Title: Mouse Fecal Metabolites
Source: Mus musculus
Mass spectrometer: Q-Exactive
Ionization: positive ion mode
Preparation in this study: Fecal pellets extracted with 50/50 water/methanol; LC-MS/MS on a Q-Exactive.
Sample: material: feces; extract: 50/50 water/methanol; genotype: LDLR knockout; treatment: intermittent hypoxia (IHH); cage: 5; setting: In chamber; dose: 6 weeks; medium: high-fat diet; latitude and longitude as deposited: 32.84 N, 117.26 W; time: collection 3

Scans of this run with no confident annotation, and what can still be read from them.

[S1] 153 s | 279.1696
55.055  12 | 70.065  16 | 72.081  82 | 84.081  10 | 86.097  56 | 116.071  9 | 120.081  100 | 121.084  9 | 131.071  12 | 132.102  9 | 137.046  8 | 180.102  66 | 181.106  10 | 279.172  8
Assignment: [M+H]+ of C15H22N2O3; a weak lead is COC(=O)C(Cc1ccccc1)NC(=O)C(N)C(C)C or something close to it. Confidence 0.56.
Ranked candidates for C15H22N2O3 [M+H]+: 56% COC(=O)C(Cc1ccccc1)NC(=O)C(N)C(C)C; 8% methyl 2-(2-aminopentanoylamino)-3-phenylpropanoate, CCCC(N)C(=O)NC(Cc1ccccc1)C(=O)OC; 36% something else
Peak formulas, by exact mass: 55.055 C4H7+; 70.065 C4H8N+; 72.081 C4H10N+; 84.081 C5H10N+; 86.097 C5H12N+; 116.071 C5H10NO2+; 120.081 C8H10N+; 131.071 C6H11O3+; 132.102 C6H14NO2+; 180.102 C10H14NO2+ (C5H9NO lost); 279.172 C15H23N2O3+ (precursor)

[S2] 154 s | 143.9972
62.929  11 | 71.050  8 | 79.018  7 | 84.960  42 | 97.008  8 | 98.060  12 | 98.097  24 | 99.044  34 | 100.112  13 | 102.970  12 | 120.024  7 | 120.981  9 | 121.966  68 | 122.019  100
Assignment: Reads as inorganic or metal-containing ion. A better scan would help confirm this. Confidence 0.71.

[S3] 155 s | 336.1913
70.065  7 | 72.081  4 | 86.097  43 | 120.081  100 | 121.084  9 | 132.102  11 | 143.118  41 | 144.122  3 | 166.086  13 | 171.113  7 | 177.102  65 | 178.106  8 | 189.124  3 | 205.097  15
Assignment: [M+H]+ of C17H25N3O4; a weak lead is Gly-Leu-Phe, CC(C)CC(NC(=O)CN)C(=O)NC(Cc1ccccc1)C(=O)O or something close to it. Confidence 0.52.
Ranked candidates for C17H25N3O4 [M+H]+: 29% Gly-Leu-Phe, CC(C)CC(NC(=O)CN)C(=O)NC(Cc1ccccc1)C(=O)O; 5% Gly-Phe-Leu, CC(C)CC(NC(=O)C(Cc1ccccc1)NC(=O)CN)C(=O)O; 5% Gly-Phe-Ile, CCC(C)C(NC(=O)C(Cc1ccccc1)NC(=O)CN)C(=O)O; 5% Gly-Ile-Phe, CCC(C)C(NC(=O)CN)C(=O)NC(Cc1ccccc1)C(=O)O; 56% something else
Peak formulas, by exact mass: 70.065 C4H8N+; 72.081 C4H10N+; 86.097 C5H12N+; 120.081 C8H10N+; 132.102 C6H14NO2+; 143.118 C7H15N2O+; 166.086 C9H12NO2+; 171.113 C8H15N2O2+; 177.102 C10H13N2O+; 205.097 C11H13N2O2+

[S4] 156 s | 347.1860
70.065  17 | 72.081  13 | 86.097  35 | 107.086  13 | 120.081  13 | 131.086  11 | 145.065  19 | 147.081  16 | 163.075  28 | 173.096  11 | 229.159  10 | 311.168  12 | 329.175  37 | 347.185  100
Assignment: Neutral losses: H2O to 329.175. Fragments with one fitting formula: 131.086 C10H11+, 120.081 C8H10N+, 107.086 C8H11+, 86.097 C5H12N+, 72.081 C4H10N+, 70.065 C4H8N+. Possible markers: 120.081 (phenylalanine immonium), 86.097 (leucine or isoleucine immonium), 70.065 (proline immonium). No confident formula. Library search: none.

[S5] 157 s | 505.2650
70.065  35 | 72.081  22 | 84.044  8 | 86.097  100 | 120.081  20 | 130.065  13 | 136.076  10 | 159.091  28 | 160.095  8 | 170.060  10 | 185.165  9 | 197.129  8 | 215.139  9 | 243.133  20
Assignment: Likely formula C25H36N4O7 ([M+H]+, ion C25H37N4O7+). Confidence 0.90.
Peak formulas, by exact mass: 70.065 C4H8N+; 72.081 C4H10N+; 84.044 C4H6NO+; 86.097 C5H12N+; 120.081 C8H10N+; 130.065 C9H8N+; 136.076 C8H10NO+; 159.091 C10H11N2+; 170.060 C11H8NO+; 185.165 C10H21N2O+; 197.129 C10H17N2O2+; 215.139 C10H19N2O3+; 243.133 C11H19N2O4+

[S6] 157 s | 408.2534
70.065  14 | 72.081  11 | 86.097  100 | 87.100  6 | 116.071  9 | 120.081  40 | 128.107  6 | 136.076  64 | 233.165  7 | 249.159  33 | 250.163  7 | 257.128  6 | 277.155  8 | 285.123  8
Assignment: Fragments with one fitting formula: 120.081 C8H10N+, 116.071 C5H10NO2+, 86.097 C5H12N+, 72.081 C4H10N+, 70.065 C4H8N+. Possible markers: 120.081 (phenylalanine immonium), 86.097 (leucine or isoleucine immonium). No confident formula. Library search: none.

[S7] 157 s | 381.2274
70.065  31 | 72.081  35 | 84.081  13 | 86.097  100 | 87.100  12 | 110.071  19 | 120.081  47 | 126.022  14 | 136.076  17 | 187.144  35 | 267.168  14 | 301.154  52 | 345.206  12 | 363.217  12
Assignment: Neutral losses: H2O to 363.217, 2 H2O to 345.206. Fragments with one fitting formula: 120.081 C8H10N+, 86.097 C5H12N+, 84.081 C5H10N+, 72.081 C4H10N+, 70.065 C4H8N+. Possible markers: 120.081 (phenylalanine immonium), 86.097 (leucine or isoleucine immonium), 70.065 (proline immonium). No confident formula. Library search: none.

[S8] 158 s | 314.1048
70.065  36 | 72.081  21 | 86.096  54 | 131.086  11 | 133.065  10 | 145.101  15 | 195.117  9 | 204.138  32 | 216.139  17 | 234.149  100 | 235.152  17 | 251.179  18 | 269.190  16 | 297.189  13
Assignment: Neutral losses: SO3 to 234.149. Fragments with one fitting formula: 145.101 C11H13+, 131.086 C10H11+, 86.096 C5H12N+, 72.081 C4H10N+, 70.065 C4H8N+. Possible markers: 86.096 (leucine or isoleucine immonium), 70.065 (proline immonium). Tentative formulas, best first: C14H20NO5S+ (78% of fragment height). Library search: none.

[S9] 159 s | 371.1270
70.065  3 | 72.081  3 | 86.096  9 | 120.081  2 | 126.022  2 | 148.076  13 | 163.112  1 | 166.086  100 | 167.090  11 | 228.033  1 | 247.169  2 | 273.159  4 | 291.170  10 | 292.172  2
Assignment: Neutral losses: SO3 to 291.170. Fragments with one fitting formula: 86.096 C5H12N+. Tentative formulas, best first: C16H23N2O6S+ (88% of fragment height). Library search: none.

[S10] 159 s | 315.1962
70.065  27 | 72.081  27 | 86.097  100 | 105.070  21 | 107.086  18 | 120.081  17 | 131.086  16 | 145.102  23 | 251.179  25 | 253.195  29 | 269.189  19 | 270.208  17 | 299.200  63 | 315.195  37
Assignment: Neutral losses: CH2O2 + H2O to 251.179. Fragments with one fitting formula: 145.102 C11H13+, 131.086 C10H11+, 120.081 C8H10N+, 107.086 C8H11+, 105.070 C8H9+, 86.097 C5H12N+, 72.081 C4H10N+, 70.065 C4H8N+. Possible markers: 120.081 (phenylalanine immonium), 86.097 (leucine or isoleucine immonium), 70.065 (proline immonium). No confident formula. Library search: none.

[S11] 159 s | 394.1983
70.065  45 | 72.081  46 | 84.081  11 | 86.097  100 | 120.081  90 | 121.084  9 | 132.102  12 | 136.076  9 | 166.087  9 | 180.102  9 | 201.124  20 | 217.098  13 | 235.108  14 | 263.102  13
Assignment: [M+H]+ of C19H27N3O6; a weak lead is Leu-Asp-Phe, CC(C)CC(N)C(=O)NC(CC(=O)O)C(=O)NC(Cc1ccccc1)C(=O)O or something close to it. Confidence 0.52.
Peak formulas, by exact mass: 70.065 C4H8N+; 72.081 C4H10N+; 84.081 C5H10N+; 86.097 C5H12N+; 120.081 C8H10N+; 132.102 C6H14NO2+; 136.076 C8H10NO+; 166.087 C9H12NO2+; 180.102 C10H14NO2+; 201.124 C9H17N2O3+; 217.098 C12H13N2O2+; 235.108 C12H15N2O3+; 263.102 C13H15N2O4+

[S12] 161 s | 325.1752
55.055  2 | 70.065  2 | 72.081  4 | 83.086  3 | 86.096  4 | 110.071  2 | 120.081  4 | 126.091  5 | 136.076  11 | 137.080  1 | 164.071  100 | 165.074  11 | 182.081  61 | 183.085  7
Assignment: Ion formula probably C16H25N2O5+. The call may need more than this one scan. Confidence 0.72.
Peak formulas, by exact mass: 72.081 C4H10N+; 126.091 C7H12NO+; 136.076 C8H10NO+; 164.071 C9H10NO2+; 182.081 C9H12NO3+

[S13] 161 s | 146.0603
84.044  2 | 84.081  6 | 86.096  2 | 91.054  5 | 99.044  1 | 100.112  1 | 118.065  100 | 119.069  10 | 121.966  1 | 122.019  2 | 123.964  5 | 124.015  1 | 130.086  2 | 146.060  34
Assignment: Ion formula probably C9H8NO+. A better scan would help confirm this. Confidence 0.86.
Peak formulas, by exact mass: 91.054 C7H7+ (C2HNO lost); 118.065 C8H8N+ (CO lost); 146.060 C9H8NO+ (precursor)

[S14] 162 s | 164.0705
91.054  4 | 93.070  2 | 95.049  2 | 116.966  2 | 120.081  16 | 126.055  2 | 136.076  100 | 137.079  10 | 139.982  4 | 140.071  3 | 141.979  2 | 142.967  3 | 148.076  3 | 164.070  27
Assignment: [M+H-H2O]+ of C9H11NO3; a weak lead is Tyrosine, NC(Cc1ccc(O)cc1)C(=O)O or something close to it. Confidence 0.58.
Ranked candidates for C9H11NO3 [M+H-H2O]+: 7% Tyrosine, NC(Cc1ccc(O)cc1)C(=O)O; 3% 3-Hydroxyphenylalanine, NC(Cc1cccc(O)c1)C(=O)O; 90% something else
Peak formulas, by exact mass: 120.081 C8H10N+ (CO2 lost); 136.076 C8H10NO+ (CO lost); 164.070 C9H10NO2+ (precursor)

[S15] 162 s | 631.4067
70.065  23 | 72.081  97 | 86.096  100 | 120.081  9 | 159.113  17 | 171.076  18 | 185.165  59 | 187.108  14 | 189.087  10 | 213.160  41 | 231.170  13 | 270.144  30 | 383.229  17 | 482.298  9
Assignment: [M+H]+ of C29H54N6O9; a weak lead is CC(C)CC(N)C(=O)NC(C(=O)NC(C(=O)NC(C(=O)NC(CO)C(=O)NC(CC(C)C)C(=O)O)C(C)C)C(C)O)C(C)C or something close to it. Confidence 0.51.
Peak formulas, by exact mass: 70.065 C4H8N+; 72.081 C4H10N+; 86.096 C5H12N+; 120.081 C8H10N+; 159.113 C7H15N2O2+; 171.076 C7H11N2O3+; 185.165 C10H21N2O+; 187.108 C8H15N2O3+; 189.087 C7H13N2O4+; 213.160 C11H21N2O2+; 231.170 C11H23N2O3+; 270.144 C12H20N3O4+; 482.298 C23H40N5O6+

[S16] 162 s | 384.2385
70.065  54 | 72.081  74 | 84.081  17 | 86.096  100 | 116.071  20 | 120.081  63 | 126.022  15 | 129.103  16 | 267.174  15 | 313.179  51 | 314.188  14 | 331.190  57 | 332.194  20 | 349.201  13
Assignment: Ion formula probably C20H34NO6+. This ion alone may not settle the call. Confidence 0.88.
Peak formulas, by exact mass: 267.174 C19H23O+; 313.179 C20H25O3+ (H9NO3 lost); 314.188 C20H26O3+•; 331.190 C20H27O4+ (2 H2O + NH3 lost); 349.201 C20H29O5+ (H2O + NH3 lost)

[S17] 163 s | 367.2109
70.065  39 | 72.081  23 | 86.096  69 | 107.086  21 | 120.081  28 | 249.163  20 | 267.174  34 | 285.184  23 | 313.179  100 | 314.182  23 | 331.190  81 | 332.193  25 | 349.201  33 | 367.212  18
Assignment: Neutral losses: H2O to 349.201, 2 H2O to 331.190, 3 H2O to 313.179. Fragments with one fitting formula: 120.081 C8H10N+, 107.086 C8H11+, 86.096 C5H12N+, 72.081 C4H10N+, 70.065 C4H8N+. Possible markers: 120.081 (phenylalanine immonium), 86.096 (leucine or isoleucine immonium), 70.065 (proline immonium). No confident formula. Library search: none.

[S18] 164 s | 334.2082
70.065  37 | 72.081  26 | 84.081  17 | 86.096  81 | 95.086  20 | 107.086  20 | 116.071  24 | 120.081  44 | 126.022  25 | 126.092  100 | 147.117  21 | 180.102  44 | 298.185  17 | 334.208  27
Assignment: Fragments with one fitting formula: 147.117 C11H15+, 120.081 C8H10N+, 116.071 C5H10NO2+, 107.086 C8H11+, 95.086 C7H11+, 86.096 C5H12N+, 84.081 C5H10N+, 72.081 C4H10N+, 70.065 C4H8N+. Possible markers: 120.081 (phenylalanine immonium), 86.096 (leucine or isoleucine immonium), 84.081 (lysine or pipecolate immonium). No confident formula. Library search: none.

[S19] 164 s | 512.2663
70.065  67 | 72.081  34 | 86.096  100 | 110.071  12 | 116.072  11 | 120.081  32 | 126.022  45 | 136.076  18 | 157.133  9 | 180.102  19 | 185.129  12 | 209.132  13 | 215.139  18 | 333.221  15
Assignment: Likely formula C26H41NO7S ([M+H]+, ion C26H42NO7S+). A better scan would help confirm this. Confidence 0.70.
Peak formulas, by exact mass: 70.065 C4H8N+; 72.081 C4H10N+; 86.096 C5H12N+; 120.081 C8H10N+; 126.022 C2H8NO3S+; 136.076 C8H10NO+; 180.102 C10H14NO2+; 209.132 C16H17+; 333.221 C24H29O+

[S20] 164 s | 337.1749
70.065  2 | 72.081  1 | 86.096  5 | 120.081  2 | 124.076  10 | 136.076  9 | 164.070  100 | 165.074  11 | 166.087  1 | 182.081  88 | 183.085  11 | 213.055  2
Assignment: Likely formula C17H24N2O5 ([M+H]+, ion C17H25N2O5+). A better scan would help confirm this. Confidence 0.80.
Peak formulas, by exact mass: 86.096 C5H12N+; 124.076 C7H10NO+; 136.076 C8H10NO+; 164.070 C9H10NO2+; 182.081 C9H12NO3+

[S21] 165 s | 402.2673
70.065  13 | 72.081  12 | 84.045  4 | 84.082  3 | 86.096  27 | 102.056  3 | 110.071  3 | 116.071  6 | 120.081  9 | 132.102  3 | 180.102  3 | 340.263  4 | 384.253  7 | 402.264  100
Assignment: Fragments with one fitting formula: 120.081 C8H10N+, 116.071 C5H10NO2+, 102.056 C4H8NO2+, 86.096 C5H12N+, 84.082 C5H10N+, 84.045 C4H6NO+, 72.081 C4H10N+, 70.065 C4H8N+. Possible markers: 120.081 (phenylalanine immonium), 86.096 (leucine or isoleucine immonium), 70.065 (proline immonium). No confident formula. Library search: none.

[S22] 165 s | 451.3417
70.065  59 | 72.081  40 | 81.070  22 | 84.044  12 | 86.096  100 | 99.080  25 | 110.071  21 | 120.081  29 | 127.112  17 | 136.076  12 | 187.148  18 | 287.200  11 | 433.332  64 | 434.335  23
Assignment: Neutral losses: H2O to 433.332. Fragments with one fitting formula: 120.081 C8H10N+, 86.096 C5H12N+, 84.044 C4H6NO+, 81.070 C6H9+, 72.081 C4H10N+, 70.065 C4H8N+. Possible markers: 120.081 (phenylalanine immonium), 86.096 (leucine or isoleucine immonium), 70.065 (proline immonium). Tentative formulas, best first: C28H43N4O+ (85% of fragment height). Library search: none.

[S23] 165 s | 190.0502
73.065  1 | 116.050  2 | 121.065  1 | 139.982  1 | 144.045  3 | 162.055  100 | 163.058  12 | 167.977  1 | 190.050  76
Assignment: Likely Kynurenic acid, O=C(O)c1cc(=O)c2ccccc2[nH]1 (C10H7NO3, [M+H]+). Confidence 0.79.
Ranked candidates for C10H7NO3 [M+H]+: 79% Kynurenic acid, O=C(O)c1cc(=O)c2ccccc2[nH]1; 5% 8-hydroxy-2-quinolinecarboxylic acid, O=C(O)c1ccc2cccc(O)c2n1; 16% something else
Peak formulas, by exact mass: 162.055 C9H8NO2+ (CO lost); 190.050 C10H8NO3+ (precursor)

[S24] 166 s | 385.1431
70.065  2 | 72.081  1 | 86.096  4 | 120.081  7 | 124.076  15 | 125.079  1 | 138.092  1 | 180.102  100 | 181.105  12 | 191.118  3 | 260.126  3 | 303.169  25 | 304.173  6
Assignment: Fragments with one fitting formula: 120.081 C8H10N+. Tentative formulas, best first: C17H25N2O6S+ (91% of fragment height). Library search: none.

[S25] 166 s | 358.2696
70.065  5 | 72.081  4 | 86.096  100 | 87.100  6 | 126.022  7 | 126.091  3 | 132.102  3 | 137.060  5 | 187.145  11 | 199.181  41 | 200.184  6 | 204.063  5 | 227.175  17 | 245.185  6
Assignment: Likely formula C18H35N3O4 ([M+H]+, ion C18H36N3O4+). Confidence 0.96.
Ranked candidates for C18H35N3O4 [M+H]+: 15% Leu-leu-leu, CC(C)CC(N)C(=O)NC(CC(C)C)C(=O)NC(CC(C)C)C(=O)O; 4% Ile-Ile-Ile, CCC(C)C(N)C(=O)NC(C(=O)NC(C(=O)O)C(C)CC)C(C)CC; 81% something else
Peak formulas, by exact mass: 70.065 C4H8N+; 72.081 C4H10N+; 86.096 C5H12N+; 137.060 C8H9O2+; 187.145 C9H19N2O2+; 199.181 C11H23N2O+; 227.175 C12H23N2O2+; 245.185 C12H25N2O3+

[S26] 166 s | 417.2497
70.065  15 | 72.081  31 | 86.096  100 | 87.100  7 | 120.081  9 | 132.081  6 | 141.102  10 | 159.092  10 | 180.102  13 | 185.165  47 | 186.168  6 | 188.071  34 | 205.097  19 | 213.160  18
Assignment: [M+H]+ of C22H32N4O4; a weak lead is CCC(C)C(N)C(=O)NC(C(=O)NC(Cc1c[nH]c2ccccc12)C(=O)O)C(C)C or something close to it. Class: Polypeptides. Confidence 0.52.
Ranked candidates for C22H32N4O4 [M+H]+: 21% CCC(C)C(N)C(=O)NC(C(=O)NC(Cc1c[nH]c2ccccc12)C(=O)O)C(C)C; 79% something else
Peak formulas, by exact mass: 70.065 C4H8N+; 72.081 C4H10N+; 86.096 C5H12N+; 120.081 C8H10N+; 132.081 C9H10N+; 141.102 C7H13N2O+; 159.092 C10H11N2+; 180.102 C10H14NO2+; 185.165 C10H21N2O+; 188.071 C11H10NO2+; 205.097 C11H13N2O2+; 213.160 C11H21N2O2+

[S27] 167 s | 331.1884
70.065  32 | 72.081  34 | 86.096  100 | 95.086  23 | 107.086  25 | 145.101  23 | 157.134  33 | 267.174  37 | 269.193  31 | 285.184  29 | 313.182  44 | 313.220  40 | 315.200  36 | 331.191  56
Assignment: Neutral losses: CH2O2 to 285.184, CH2O2 + H2O to 267.174. Fragments with one fitting formula: 145.101 C11H13+, 107.086 C8H11+, 95.086 C7H11+, 86.096 C5H12N+, 72.081 C4H10N+, 70.065 C4H8N+. Possible markers: 86.096 (leucine or isoleucine immonium), 70.065 (proline immonium). No confident formula. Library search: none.

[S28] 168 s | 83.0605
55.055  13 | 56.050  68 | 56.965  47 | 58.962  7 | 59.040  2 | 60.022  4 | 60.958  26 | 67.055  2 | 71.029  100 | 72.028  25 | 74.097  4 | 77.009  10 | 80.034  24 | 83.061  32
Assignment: Composition C4H7N2+; not identified further. A better scan would help confirm this. Some main peaks are unassigned, so the spectrum may be mixed.

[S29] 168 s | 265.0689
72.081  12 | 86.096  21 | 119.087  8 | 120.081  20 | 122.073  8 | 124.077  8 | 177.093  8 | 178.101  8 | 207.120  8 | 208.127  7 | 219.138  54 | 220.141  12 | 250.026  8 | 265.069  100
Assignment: Composition C12H10N4NaO2+; not identified further. This ion alone may not settle the call.
